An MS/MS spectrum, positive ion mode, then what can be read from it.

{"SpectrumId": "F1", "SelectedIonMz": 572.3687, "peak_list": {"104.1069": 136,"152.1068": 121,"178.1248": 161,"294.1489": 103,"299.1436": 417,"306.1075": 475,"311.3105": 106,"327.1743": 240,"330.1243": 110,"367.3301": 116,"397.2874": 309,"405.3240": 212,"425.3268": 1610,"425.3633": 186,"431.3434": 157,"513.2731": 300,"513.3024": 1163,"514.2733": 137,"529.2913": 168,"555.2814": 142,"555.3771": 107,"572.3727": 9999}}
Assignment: Best ion formula, uncertain: C28H56NNaO7P+. Eluted at 2.5 min.

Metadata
Sample origin: Mus musculus
Sample: material: macrophages; genotype: RAGE knockout; method: QTOF positive mode
Title: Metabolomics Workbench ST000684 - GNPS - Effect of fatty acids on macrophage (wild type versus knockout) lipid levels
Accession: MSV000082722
